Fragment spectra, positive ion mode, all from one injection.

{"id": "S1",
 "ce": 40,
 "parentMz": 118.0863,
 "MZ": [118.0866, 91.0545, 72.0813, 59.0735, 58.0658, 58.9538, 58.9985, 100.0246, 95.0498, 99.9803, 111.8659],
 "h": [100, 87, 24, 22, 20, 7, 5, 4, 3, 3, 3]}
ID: Ion formula C5H12NO2+; adduct and structure open. The spectrum may be mixed. RT = 243 s

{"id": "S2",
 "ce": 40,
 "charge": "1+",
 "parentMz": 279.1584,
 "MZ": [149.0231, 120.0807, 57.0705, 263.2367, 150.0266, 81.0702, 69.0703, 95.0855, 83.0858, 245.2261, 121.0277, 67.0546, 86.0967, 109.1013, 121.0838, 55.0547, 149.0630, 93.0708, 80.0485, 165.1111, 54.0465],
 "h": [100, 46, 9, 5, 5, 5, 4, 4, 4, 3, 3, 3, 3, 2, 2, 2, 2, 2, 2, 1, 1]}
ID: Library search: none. Formula: undetermined. By mass alone: 120.0807 C8H10N+, 57.0705 C4H9+. RT = 244 s

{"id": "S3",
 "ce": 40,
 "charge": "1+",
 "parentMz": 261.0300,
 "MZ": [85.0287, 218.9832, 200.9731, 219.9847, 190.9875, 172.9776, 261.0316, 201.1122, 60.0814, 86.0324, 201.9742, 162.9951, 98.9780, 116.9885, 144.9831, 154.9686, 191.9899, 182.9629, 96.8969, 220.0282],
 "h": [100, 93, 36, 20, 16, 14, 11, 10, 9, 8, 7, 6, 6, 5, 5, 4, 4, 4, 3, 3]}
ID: Reads as inorganic or metal-containing ion. RT = 245 s

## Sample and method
Species: Homo sapiens
Mass spectrometer: Thermo Q Exactive HF-X Orbitrap
Sample: genotype: ESRP1 knockdown (shRNA); strain: SNU-668 Erastin-resistant; material: gastric cancer cells; method: positive ion mode; chromatography: Reversed phase; ACQUITY UPLC HSS T3 (100 x 2.1 mm, 1.8 µm)
Study: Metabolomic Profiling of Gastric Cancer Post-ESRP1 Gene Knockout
